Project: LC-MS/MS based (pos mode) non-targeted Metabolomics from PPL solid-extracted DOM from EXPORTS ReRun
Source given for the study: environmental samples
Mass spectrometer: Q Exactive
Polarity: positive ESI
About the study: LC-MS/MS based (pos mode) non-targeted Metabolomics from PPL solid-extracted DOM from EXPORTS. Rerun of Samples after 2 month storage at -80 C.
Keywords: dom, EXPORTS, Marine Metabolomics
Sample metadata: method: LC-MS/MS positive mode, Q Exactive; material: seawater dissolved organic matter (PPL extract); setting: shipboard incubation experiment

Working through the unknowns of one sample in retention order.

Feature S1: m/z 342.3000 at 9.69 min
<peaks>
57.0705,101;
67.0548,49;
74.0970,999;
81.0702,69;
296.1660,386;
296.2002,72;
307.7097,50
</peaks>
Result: Ion formula probably C20H40NO3+. Confidence 0.83.
Peak formulas, by exact mass: m/z 81.0702 C6H9+ | m/z 74.0970 C4H12N+ | m/z 67.0548 C5H7+ | m/z 57.0705 C4H9+

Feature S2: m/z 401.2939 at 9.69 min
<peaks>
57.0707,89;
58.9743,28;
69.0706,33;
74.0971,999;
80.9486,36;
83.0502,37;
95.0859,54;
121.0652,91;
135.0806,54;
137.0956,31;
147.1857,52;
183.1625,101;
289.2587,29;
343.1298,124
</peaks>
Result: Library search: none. Formula: undetermined. Fragments with one fitting formula: 135.0806 C9H11O+, 121.0652 C8H9O+, 95.0859 C7H11+, 74.0971 C4H12N+.

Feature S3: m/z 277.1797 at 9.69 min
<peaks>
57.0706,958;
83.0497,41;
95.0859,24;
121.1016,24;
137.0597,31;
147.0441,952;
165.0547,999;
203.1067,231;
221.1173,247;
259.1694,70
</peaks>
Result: [M+H]+ of C17H24O3, probably 3,5-Di-tert-butyl-4-hydroxycinnamic acid, (E)-, CC(C)(C)c1cc(C=CC(=O)O)cc(C(C)(C)C)c1O. Likely class: Cinnamic acids and derivatives. Confidence 0.71.
Peak formulas, by exact mass: m/z 259.1694 C17H23O2+ | m/z 221.1173 C13H17O3+ from *c1cc(C=CC(=O)O)cc(C(C)(C)C)c1O | m/z 203.1067 C13H15O2+ | m/z 165.0547 C9H9O3+ | m/z 147.0441 C9H7O2+ coumaroyl acylium | m/z 83.0497 C5H7O+ | m/z 57.0706 C4H9+ from *C(C)(C)C
Candidates for C17H24O3 [M+H]+, with the chance of each: 0.71 3,5-Di-tert-butyl-4-hydroxycinnamic acid, (E)-, CC(C)(C)c1cc(C=CC(=O)O)cc(C(C)(C)C)c1O | 0.04 6,8-ditert-butyl-2-hydroxy-2,3-dihydrochromen-4-one, CC(C)(C)c1cc2c(c(C(C)(C)C)c1)OC(O)CC2=O | 0.25 something else
